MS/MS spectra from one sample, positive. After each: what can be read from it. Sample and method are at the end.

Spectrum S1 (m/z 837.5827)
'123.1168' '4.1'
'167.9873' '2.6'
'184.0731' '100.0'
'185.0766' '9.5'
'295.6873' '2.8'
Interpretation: Ion formula probably C47H83NO9P+. Elutes at 6.3 min. CE 30.

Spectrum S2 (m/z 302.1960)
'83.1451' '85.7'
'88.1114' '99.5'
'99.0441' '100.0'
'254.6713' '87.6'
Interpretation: Assigned ions: 99.0441 C5H7O2+, 88.1114 C5H14N+. Composition C15H28NO5+; not identified further. (p = 0.98). Elutes at 6.3 min. CE 30.

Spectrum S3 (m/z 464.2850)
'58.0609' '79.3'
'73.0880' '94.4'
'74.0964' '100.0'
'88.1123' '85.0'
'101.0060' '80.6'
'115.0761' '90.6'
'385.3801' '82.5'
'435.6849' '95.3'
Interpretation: Ion formula probably C22H42NO9+. Another ion of the same compound would help confirm this. (p = 0.65) The spectrum may be mixed. Elutes at 6.3 min. CE 30.

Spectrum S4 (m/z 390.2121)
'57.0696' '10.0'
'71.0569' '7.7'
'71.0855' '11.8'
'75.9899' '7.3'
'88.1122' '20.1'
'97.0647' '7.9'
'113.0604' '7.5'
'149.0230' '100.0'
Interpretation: Low-mass fragments fit 97.0647 C6H9O+, 88.1122 C5H14N+, 71.0855 C5H11+, 57.0696 C4H9+. The spectrum may be mixed. Elutes at 6.4 min. CE 30.

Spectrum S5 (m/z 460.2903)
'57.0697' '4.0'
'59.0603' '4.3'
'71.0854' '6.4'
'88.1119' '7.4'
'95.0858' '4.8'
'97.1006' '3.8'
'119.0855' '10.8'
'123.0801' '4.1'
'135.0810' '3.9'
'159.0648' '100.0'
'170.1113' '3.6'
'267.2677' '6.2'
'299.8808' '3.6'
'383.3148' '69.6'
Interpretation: Ion formula probably C23H42NO8+. This spectrum alone may not be enough to confirm it. (p = 0.70) The spectrum may be mixed. Elutes at 6.3 min. CE 30.

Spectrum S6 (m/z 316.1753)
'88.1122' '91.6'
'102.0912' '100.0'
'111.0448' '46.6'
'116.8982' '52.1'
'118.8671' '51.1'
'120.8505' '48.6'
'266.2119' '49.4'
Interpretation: Ion formula probably C15H26NO6+. This scan alone may not settle the call. (p = 0.88) The spectrum may be mixed. Elutes at 6.3 min. CE 30.

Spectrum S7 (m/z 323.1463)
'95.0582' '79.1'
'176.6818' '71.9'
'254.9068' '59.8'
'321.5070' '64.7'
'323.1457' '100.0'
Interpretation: Ion formula probably C15H24NaO6+. Another ion of the same compound would help confirm this. Much of the strong signal is not assigned to this ion. The spectrum may be mixed. Elutes at 6.4 min. CE 30.

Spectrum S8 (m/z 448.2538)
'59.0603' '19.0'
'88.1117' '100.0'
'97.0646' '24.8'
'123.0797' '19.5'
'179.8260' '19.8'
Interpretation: Low-mass fragments fit 97.0646 C6H9O+, 88.1117 C5H14N+, 59.0603 C2H7N2+. The spectrum may be mixed. Elutes at 6.4 min. CE 30.

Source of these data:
Species: Caenorhabditis elegans
Instrument: Thermo Orbitrap ID-X Tribrid
Material: whole worms (day 1 adults)
Medium: NGM plates with OP50, 51 mM NaCl
Method: positive mode lipidomics, C18
Time: day 1 adult
Genotype: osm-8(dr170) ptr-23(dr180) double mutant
Sample: sample source: C.Elegans tissue
Data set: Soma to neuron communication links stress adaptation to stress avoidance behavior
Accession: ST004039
